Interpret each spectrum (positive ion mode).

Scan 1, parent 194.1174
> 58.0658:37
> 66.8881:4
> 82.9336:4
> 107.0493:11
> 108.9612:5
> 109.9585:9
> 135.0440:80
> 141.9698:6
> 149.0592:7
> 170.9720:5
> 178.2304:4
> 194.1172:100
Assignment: Tentative composition C11H16NO2+. This spectrum alone may not be enough to confirm it. Eluted at 475 s.
Assigned peaks: 194.1172 = C11H16NO2+ precursor; 149.0592 = C9H9O2+; 135.0440 = C8H7O2+; 107.0493 = C7H7O+; 58.0658 = C3H8N+
Possible structures for C11H15NO2 [M+H]+ (probability): 0.19 Butyl 4-aminobenzoate, CCCCOC(=O)c1ccc(N)cc1; 0.81 not listed

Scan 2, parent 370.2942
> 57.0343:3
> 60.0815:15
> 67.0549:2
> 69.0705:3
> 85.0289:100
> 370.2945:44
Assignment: Likely formula C21H40NO4 ([M]+, ion C21H40NO4+). Likely class: Fatty Acyls. Eluted at 474 s.
Assigned peaks: 370.2945 = C21H40NO4+ precursor; 85.0289 = C4H5O2+; 60.0815 = C3H10N+

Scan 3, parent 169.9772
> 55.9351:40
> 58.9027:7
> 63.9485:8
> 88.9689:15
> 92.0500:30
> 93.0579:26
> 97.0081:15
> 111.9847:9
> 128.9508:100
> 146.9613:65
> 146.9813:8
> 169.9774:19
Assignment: Likely inorganic or metal-containing ion. Eluted at 480 s.

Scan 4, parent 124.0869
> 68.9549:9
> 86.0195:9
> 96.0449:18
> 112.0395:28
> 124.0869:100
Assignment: Tentative composition C6H10N3+. A better scan would help confirm this. Eluted at 475 s.

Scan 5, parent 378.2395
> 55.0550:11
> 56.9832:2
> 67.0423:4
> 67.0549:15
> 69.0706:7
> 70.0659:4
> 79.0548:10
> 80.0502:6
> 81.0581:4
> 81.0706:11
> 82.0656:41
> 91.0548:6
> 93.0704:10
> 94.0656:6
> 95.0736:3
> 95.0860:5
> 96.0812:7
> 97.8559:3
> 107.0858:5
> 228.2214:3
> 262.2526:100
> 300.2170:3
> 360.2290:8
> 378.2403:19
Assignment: Ion formula C18H37NO5P+; adduct and structure open. Eluted at 472 s.

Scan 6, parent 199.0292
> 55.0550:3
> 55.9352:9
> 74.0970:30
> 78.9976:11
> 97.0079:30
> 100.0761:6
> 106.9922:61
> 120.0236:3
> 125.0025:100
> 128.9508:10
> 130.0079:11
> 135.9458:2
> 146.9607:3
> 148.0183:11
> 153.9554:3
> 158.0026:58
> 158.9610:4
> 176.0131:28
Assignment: Unknown. Eluted at 495 s.

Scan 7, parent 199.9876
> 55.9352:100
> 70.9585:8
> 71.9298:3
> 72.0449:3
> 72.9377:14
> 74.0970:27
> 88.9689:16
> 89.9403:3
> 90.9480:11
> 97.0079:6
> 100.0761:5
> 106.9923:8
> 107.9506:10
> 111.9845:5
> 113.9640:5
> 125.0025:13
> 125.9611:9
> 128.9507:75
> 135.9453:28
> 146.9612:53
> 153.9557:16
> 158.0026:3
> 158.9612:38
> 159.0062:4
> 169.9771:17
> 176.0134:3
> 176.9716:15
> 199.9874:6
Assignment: Likely inorganic or metal-containing ion. Eluted at 474 s.

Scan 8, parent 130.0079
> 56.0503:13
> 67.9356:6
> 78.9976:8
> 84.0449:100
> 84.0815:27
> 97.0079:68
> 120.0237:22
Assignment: Not annotated. Eluted at 490 s.

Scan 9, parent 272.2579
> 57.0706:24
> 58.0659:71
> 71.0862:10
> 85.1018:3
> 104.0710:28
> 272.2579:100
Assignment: [M+H]+ of C16H33NO2; probably 2-(Dodecyldimethylammonio)acetate, CCCCCCCCCCCC[N+](C)(C)CC(=O)[O-] or a near isomer. Likely class: Carboxylic acids and derivatives. Eluted at 476 s.
Assigned peaks: 272.2579 = C16H34NO2+ precursor; 104.0710 = C4H10NO2+; 85.1018 = C6H13+; 71.0862 = C5H11+; 58.0659 = C3H8N+; 57.0706 = C4H9+
Possible structures for C16H33NO2 [M+H]+ (probability): 0.82 2-(Dodecyldimethylammonio)acetate, CCCCCCCCCCCC[N+](C)(C)CC(=O)[O-]; 0.18 not listed

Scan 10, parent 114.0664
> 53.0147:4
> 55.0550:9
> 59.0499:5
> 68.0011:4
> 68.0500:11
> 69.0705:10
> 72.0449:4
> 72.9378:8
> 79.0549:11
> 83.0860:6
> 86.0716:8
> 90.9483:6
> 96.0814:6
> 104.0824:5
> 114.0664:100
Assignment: Ion formula C4H8N3O+; adduct and structure open. Eluted at 470 s.

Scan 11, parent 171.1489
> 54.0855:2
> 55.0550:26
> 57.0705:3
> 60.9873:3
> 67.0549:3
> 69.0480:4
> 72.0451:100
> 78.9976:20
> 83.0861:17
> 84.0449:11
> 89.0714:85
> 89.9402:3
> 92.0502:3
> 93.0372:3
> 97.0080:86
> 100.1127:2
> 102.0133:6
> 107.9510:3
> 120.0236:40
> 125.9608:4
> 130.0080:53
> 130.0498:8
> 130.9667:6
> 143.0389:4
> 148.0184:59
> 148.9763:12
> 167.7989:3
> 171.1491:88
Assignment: Likely formula C9H18N2O ([M+H]+, ion C9H19N2O+). Eluted at 486 s.

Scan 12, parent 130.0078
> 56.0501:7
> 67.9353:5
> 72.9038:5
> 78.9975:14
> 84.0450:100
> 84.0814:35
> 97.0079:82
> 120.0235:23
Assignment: Likely aluminium adduct ion: AlC3H5NO3+. Eluted at 468 s.

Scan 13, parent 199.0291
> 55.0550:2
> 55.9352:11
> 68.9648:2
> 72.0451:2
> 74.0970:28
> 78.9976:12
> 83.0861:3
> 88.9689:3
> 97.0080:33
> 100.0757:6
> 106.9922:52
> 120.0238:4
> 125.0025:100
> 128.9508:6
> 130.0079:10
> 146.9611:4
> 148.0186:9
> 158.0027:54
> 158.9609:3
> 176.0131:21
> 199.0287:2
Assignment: Not annotated. Eluted at 473 s.

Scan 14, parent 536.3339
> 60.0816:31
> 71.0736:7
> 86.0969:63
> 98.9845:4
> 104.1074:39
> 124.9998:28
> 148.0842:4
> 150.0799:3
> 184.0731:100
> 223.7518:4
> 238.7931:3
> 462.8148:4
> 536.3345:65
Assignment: A weak lead: LPC 18:2;O, C26H50NO8P, [M+H]+. Eluted at 484 s.
Assigned peaks: 536.3345 = C26H51NO8P+ precursor; 184.0731 = C5H15NO4P+; 124.9998 = C2H6O4P+; 104.1074 = C5H14NO+; 98.9845 = H4O4P+; 86.0969 = C5H12N+; 60.0816 = C3H10N+

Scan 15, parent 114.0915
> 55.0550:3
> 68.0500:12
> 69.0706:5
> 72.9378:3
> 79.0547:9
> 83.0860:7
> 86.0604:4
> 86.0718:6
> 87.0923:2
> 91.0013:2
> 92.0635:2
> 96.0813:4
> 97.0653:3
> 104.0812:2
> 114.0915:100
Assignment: [M+H]+ of C6H11NO, probably Caprolactam, OC1=NCCCCC1. Eluted at 498 s.
Assigned peaks: 114.0915 = C6H12NO+ precursor; 97.0653 = C6H9O+; 96.0813 = C6H10N+; 86.0604 = C4H8NO+; 79.0547 = C6H7+; 69.0706 = C5H9+; 68.0500 = C4H6N+; 55.0550 = C4H7+
Possible structures for C6H11NO [M+H]+ (probability): 0.76 Caprolactam, OC1=NCCCCC1; 0.03 Cyclohexanone oxime, ON=C1CCCCC1; 0.21 not listed

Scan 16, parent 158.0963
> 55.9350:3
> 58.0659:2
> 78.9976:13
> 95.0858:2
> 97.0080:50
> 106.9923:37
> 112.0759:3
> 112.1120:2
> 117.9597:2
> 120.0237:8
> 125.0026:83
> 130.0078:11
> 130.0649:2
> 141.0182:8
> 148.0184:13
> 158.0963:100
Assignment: Tentative composition C11H12N+. Possibly formed in the source. Some main peaks are unassigned, so the spectrum may be mixed. Eluted at 491 s.

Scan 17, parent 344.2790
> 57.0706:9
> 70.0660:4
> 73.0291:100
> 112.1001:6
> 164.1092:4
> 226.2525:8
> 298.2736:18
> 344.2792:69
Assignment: Tentative composition C19H38NO4+. Eluted at 496 s.
Assigned peaks: 344.2792 = C19H38NO4+ precursor; 226.2525 = C15H32N+; 73.0291 = C3H5O2+; 57.0706 = C4H9+

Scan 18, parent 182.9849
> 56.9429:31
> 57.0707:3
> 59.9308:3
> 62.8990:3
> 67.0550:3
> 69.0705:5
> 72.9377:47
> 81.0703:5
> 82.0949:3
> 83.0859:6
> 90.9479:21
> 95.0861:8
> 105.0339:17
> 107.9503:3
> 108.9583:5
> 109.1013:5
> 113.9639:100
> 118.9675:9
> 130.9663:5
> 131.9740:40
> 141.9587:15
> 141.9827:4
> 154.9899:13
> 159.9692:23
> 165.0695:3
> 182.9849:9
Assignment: Likely inorganic or metal-containing ion. A better scan would help confirm this. Eluted at 473 s.

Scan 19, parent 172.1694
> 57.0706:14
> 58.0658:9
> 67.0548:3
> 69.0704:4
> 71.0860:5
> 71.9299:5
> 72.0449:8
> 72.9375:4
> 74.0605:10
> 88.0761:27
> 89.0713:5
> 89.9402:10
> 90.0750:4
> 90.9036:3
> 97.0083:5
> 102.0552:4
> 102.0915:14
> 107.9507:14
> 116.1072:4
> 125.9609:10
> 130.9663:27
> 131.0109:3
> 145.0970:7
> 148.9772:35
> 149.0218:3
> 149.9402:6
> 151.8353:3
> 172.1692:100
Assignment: Likely formula C10H21NO ([M+H]+, ion C10H22NO+). Eluted at 497 s.

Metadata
Species: Mus musculus domesticus
MS platform: Q Exactive
Study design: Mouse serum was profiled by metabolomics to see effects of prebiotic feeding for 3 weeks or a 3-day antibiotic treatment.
Material: serum
Title: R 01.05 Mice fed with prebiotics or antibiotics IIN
